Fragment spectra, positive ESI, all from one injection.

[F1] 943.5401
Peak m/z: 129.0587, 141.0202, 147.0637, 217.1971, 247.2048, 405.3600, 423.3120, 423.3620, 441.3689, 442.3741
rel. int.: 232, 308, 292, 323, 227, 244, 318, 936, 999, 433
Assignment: Unassigned. Elutes at 4.9 min.

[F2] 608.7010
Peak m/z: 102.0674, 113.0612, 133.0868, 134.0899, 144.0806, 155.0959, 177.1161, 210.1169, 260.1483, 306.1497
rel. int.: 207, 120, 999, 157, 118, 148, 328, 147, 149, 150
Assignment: Small ions: 144.0806 C10H10N+. Elutes at 4.2 min.

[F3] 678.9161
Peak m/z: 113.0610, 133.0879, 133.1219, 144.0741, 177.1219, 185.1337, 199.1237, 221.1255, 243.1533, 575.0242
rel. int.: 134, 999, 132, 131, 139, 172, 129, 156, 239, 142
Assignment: Small ions: 133.1219 C7H17O2+, 113.0610 C6H9O2+. Elutes at 4.0 min.

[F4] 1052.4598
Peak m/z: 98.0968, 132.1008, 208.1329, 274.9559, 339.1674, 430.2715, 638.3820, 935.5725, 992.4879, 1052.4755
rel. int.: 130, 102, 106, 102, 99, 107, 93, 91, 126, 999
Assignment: Ion formula probably C48H75O25+. The selected precursor is its M+1 isotope peak. Elutes at 6.1 min.

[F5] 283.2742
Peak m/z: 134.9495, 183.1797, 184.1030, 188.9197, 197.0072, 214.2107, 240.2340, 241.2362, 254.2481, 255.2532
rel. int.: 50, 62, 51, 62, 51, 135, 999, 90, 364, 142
annotation: -, -, -, -, -, -, C15H30NO+ (C2H5N lost), -, C16H32NO+ (CH3N lost), -
Assignment: Ion formula probably C17H35N2O+. A better scan would help confirm this. Elutes at 5.0 min.

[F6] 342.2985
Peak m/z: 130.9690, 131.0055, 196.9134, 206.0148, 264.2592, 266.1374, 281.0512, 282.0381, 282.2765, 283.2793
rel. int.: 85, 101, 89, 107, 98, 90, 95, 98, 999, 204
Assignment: Ion formula probably C20H40NO3+. Elutes at 5.7 min.

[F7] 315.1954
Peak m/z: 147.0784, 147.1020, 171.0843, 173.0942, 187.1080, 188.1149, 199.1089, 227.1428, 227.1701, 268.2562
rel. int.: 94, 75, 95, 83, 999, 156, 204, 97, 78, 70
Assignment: Composition C20H27O3+; not identified further. Some main peaks are unassigned, so the spectrum may be mixed. Elutes at 5.9 min.

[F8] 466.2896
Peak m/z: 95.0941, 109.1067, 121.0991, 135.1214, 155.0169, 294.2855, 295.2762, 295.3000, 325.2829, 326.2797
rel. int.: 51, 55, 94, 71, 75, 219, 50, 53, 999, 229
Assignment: Ion formula probably C22H45NO7P+. Elutes at 5.9 min.

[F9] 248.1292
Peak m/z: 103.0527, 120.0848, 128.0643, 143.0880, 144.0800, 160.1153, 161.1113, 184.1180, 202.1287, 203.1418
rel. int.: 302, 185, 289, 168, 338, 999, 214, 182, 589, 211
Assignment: Ion formula probably C14H18NO3+. Some main peaks are unassigned, so the spectrum may be mixed. Elutes at 4.1 min.

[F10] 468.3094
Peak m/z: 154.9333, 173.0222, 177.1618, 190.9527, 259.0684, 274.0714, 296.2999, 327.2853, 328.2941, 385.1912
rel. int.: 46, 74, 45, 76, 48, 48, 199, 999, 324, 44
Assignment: Composition C22H47NO7P+; not identified further. Elutes at 6.3 min.

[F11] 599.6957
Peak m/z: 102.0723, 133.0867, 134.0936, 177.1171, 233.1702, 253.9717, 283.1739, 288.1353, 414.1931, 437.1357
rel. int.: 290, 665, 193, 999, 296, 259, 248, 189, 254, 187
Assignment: Small ions: 133.0867 C6H13O3+. Commonly read as 133.0867 (polyethylene glycol unit), though other structures fit. Elutes at 4.2 min.

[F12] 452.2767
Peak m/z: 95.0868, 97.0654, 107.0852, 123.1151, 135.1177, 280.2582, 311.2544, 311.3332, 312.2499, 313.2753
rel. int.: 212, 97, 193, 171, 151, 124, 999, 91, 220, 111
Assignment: Ion formula probably C21H43NO7P+. Elutes at 5.5 min.

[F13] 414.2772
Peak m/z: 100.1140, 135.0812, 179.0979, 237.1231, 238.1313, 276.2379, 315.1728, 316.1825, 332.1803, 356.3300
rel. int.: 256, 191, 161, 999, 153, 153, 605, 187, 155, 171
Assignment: Small ions: 135.0812 C9H11O+. Elutes at 5.6 min.

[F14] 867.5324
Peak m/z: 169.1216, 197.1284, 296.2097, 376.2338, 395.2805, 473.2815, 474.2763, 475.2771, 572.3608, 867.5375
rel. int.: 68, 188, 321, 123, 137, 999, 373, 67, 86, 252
annotation: C10H17O2+, C10H17N2O2+, -, -, -, -, -, -, -, C45H71N8O9+ (precursor)
Assignment: Ion C45H71N8O9+, likely [M+H]+ of C45H70N8O9; structure open. A better scan would help confirm this. Elutes at 4.2 min.

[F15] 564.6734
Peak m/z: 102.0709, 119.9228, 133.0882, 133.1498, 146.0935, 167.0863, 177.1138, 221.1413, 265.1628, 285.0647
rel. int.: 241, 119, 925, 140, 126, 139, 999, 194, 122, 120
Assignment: Unassigned. Elutes at 4.1 min.

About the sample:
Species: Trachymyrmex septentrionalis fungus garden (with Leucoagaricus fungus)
Acquired on: maXis
Method: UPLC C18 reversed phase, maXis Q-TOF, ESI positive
Latitude and longitude as deposited: 35.86 N, 78.76 W
Setting: North Carolina (colony collection site)
Material: fungus garden
Extract: dichloromethane-methanol 2:1
Health: healthy
Title: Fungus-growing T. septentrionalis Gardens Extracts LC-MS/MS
